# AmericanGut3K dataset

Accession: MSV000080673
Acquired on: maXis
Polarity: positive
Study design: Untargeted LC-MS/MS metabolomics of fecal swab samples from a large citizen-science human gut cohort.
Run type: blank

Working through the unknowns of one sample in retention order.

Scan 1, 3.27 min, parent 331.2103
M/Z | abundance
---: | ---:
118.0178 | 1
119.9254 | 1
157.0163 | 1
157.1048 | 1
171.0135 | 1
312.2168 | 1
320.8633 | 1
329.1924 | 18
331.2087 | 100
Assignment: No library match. Candidate ion formulas, none certain: C21H31OS+, score 0.10.

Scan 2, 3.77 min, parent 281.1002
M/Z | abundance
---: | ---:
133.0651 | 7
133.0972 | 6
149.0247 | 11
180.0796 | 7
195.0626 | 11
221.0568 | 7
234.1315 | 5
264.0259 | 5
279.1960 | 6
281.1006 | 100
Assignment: Tentative composition C12H18NaO6+. This scan alone may not settle the call.

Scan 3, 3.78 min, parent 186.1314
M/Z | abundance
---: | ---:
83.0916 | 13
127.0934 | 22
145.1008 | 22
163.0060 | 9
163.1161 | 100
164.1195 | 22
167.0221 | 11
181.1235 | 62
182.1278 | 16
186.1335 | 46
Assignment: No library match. Formula: undetermined.

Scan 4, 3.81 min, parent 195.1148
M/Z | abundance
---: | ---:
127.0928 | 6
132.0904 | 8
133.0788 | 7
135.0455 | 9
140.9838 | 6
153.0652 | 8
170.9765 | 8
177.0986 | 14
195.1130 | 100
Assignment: Tentative composition C8H20O3P+.

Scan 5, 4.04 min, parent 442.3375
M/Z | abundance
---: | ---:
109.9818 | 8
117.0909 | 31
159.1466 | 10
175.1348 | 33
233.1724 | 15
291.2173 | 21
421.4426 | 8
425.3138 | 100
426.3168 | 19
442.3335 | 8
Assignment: Tentative composition C21H48NO8+. This scan alone may not settle the call.

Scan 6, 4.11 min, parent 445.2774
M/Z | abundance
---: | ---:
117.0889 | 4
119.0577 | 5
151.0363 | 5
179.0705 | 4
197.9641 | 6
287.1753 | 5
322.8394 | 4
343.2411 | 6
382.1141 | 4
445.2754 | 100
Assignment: Tentative composition C21H42NaO8+. Another ion of the same compound would help confirm this.

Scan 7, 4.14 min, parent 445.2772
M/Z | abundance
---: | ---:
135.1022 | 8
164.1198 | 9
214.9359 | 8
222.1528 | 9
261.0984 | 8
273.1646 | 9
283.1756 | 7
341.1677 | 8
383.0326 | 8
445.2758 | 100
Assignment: Tentative composition C21H42NaO8+. Another ion of the same compound would help confirm this.

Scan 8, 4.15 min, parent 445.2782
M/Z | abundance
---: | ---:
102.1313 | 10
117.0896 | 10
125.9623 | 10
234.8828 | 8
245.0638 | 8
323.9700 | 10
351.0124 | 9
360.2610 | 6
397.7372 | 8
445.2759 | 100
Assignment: Tentative composition C21H42NaO8+. Another ion of the same compound would help confirm this.

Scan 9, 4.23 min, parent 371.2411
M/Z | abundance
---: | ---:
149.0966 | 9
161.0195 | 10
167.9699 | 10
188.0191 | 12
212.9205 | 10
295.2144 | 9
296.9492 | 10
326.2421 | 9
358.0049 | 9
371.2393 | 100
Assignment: The ion is C18H36NaO6+. Another ion of the same compound would help confirm this.

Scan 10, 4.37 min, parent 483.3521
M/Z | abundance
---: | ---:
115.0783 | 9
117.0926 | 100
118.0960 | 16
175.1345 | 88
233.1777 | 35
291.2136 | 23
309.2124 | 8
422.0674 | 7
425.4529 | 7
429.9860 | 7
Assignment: The ion is C24H51O9+. This scan alone may not settle the call. Some main peaks are unassigned, so the spectrum may be mixed.

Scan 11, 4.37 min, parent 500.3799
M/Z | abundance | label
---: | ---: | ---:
117.0912 | 100 | C6H13O2+
118.0947 | 23 | 
125.8548 | 12 | 
175.1327 | 45 | C9H19O3+
233.1788 | 46 | 
349.2645 | 17 | 
483.3545 | 96 | C24H51O9+ (NH3 lost)
484.3584 | 21 | 
485.3588 | 15 | 
500.3796 | 93 | precursor
Assignment: Likely PPG (8), CC(O)COC(C)COC(C)COC(C)COC(C)COC(C)COC(C)COC(C)CO or a close isomer (C24H50O9, [M+NH4]+). This scan alone may not settle the call. Confidence 0.70.
Ranked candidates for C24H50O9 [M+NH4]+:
0.33 PPG (8), CC(O)COC(C)COC(C)COC(C)COC(C)COC(C)COC(C)COC(C)CO
0.67 none of these

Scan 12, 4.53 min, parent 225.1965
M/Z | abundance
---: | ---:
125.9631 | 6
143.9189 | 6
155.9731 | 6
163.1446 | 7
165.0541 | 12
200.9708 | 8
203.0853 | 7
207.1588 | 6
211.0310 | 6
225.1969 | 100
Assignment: The ion is C13H25N2O+. This scan alone may not settle the call.

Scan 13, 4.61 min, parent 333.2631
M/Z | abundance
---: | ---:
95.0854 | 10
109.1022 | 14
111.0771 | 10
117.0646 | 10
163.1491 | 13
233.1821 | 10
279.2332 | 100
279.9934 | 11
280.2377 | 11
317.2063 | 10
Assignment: C18H37O5+; most likely C18H36O5 as [M+H]+. No structure assigned.

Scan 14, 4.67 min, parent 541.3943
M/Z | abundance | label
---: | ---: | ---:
115.9586 | 10 | 
117.0907 | 100 | C6H13O2+
151.0463 | 9 | 
175.1333 | 92 | C9H19O3+
176.1358 | 10 | 
233.1752 | 21 | C12H25O4+
291.2202 | 31 | 
350.0189 | 10 | 
355.0214 | 9 | 
541.3973 | 30 | precursor
Assignment: [M+H]+ of C27H56O10, probably PPG (9), CC(O)COC(C)COC(C)COC(C)COC(C)COC(C)COC(C)COC(C)COC(C)CO. This scan alone may not settle the call. Confidence 0.78.
Ranked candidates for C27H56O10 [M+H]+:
0.78 PPG (9), CC(O)COC(C)COC(C)COC(C)COC(C)COC(C)COC(C)COC(C)COC(C)CO
0.22 none of these

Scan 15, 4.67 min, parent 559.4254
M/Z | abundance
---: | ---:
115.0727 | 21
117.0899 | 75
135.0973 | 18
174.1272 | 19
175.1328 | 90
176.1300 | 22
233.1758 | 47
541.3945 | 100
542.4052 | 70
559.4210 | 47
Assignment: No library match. Formula: undetermined. Low-mass fragments fit 174.1272 C12H16N+.

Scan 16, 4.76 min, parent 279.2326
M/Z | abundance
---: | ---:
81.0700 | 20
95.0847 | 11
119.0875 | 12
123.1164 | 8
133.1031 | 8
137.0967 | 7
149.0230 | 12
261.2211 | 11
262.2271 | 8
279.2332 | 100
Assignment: Tentative composition C18H31O2+. May be an in-source fragment.

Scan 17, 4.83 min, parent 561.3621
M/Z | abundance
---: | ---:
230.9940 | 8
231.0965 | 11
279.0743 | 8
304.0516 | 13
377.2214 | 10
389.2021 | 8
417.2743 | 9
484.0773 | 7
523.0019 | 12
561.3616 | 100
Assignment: Tentative composition C27H54NaO10+. Another ion of the same compound would help confirm this.

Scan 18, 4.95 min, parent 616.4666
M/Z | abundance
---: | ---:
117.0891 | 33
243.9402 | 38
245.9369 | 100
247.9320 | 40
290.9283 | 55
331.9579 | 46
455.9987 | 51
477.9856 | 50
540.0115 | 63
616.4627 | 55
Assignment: Tentative composition C30H66NO11+. This scan alone may not settle the call. Some main peaks are unassigned, so the spectrum may be mixed.

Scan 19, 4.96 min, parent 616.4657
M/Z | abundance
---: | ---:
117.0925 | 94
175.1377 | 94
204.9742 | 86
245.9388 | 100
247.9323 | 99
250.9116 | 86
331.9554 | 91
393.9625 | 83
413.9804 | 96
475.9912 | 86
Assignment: Tentative composition C30H66NO11+. This scan alone may not settle the call. Some main peaks are unassigned, so the spectrum may be mixed.

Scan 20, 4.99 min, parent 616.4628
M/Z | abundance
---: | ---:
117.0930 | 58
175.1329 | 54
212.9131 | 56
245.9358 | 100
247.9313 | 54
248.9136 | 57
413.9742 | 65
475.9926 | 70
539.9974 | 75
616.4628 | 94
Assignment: Tentative composition C30H66NO11+. This scan alone may not settle the call. Some main peaks are unassigned, so the spectrum may be mixed.

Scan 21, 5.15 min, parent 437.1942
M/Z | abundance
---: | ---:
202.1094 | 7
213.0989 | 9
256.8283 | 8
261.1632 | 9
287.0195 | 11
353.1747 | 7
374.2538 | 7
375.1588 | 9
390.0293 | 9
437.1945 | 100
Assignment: Tentative composition C24H30NaO6+. This scan alone may not settle the call.

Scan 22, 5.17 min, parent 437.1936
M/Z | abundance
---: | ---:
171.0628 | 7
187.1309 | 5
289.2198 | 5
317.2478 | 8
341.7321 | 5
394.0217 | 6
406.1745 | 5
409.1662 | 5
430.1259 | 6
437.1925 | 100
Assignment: Tentative composition C24H30NaO6+. This scan alone may not settle the call.

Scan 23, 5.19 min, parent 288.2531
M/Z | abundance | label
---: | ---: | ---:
88.0546 | 9 | 
88.0749 | 41 | C4H10NO+
98.1023 | 5 | 
106.0857 | 100 | C4H12NO2+
107.0951 | 10 | 
114.0650 | 6 | 
191.9759 | 5 | 
227.2027 | 39 | 
271.2343 | 9 | 
288.2510 | 73 | precursor
Assignment: Tentatively CCCCCCCCCCCCCNC(CO)C(=O)O or a related isomer (C16H33NO3, [M+H]+). This scan alone may not settle the call. Confidence 0.69.
Ranked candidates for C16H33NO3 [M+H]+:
0.09 CCCCCCCCCCCCCNC(CO)C(=O)O
0.06 2-(dodecylamino)-4-hydroxybutanoic acid, CCCCCCCCCCCCNC(CCO)C(=O)O
0.85 none of these

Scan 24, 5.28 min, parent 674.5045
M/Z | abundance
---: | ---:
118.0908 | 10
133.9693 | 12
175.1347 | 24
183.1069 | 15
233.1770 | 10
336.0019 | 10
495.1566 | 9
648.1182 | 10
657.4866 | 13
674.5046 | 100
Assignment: The ion is C33H72NO12+. This scan alone may not settle the call.

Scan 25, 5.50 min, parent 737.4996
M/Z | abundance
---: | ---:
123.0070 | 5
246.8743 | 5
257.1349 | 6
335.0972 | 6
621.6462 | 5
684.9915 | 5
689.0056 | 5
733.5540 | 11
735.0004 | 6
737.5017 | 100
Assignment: Tentative composition C36H74NaO13+. Another ion of the same compound would help confirm this.

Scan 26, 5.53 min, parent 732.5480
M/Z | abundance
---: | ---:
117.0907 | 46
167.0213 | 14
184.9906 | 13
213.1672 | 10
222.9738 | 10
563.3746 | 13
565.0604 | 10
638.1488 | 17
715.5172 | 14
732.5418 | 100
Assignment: Tentative composition C36H78NO13+.

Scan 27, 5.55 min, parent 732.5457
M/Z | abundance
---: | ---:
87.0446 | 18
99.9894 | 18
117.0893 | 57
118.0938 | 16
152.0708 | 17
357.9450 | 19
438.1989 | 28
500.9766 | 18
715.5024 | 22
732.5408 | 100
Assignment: Tentative composition C36H78NO13+. This scan alone may not settle the call. Some main peaks are unassigned, so the spectrum may be mixed.

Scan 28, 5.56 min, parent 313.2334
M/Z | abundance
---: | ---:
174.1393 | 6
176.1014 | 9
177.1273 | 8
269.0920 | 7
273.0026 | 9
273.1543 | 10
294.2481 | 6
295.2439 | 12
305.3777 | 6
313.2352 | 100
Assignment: Tentative composition C16H34NaO4+. Another ion of the same compound would help confirm this.

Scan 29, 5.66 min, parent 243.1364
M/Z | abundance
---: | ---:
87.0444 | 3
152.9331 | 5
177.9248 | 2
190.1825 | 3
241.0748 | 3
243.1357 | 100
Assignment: Tentative composition C14H20NaO2+. This scan alone may not settle the call.

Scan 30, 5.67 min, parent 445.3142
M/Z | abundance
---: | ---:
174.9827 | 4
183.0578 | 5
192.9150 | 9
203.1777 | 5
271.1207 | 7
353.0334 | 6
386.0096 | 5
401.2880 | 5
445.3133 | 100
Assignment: Tentative composition C22H46NaO7+. Another ion of the same compound would help confirm this.

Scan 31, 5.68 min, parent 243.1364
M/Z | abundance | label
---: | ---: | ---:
85.1010 | 8 | C6H13+
99.1160 | 4 | C7H15+
113.1329 | 6 | C8H17+
141.0041 | 7 | 
237.7488 | 6 | 
243.1372 | 100 | precursor
Assignment: Tentative composition C14H20NaO2+. This scan alone may not settle the call. Confidence 0.77.

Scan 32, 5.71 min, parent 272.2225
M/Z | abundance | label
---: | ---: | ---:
85.1063 | 4 | 
90.0543 | 100 | C3H8NO2+
91.0584 | 9 | 
95.0740 | 3 | 
109.1018 | 6 | C8H13+
124.1171 | 3 | 
133.1075 | 3 | 
165.1635 | 4 | 
183.1745 | 11 | C12H23O+ (C3H7NO2 lost)
272.2199 | 18 | precursor
Assignment: C15H30NO3+; most likely C15H29NO3 as [M+H]+. No structure assigned. This scan alone may not settle the call. Confidence 0.76.

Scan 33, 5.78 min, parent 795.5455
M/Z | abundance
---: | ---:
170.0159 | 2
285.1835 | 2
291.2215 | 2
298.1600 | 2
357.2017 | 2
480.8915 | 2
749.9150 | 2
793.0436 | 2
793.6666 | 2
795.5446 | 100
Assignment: Tentative composition C39H80NaO14+. Another ion of the same compound would help confirm this.

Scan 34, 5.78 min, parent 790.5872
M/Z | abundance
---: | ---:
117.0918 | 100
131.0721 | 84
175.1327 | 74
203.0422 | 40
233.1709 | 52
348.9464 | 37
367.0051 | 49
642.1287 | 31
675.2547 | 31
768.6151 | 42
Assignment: Tentative composition C39H84NO14+. This scan alone may not settle the call.
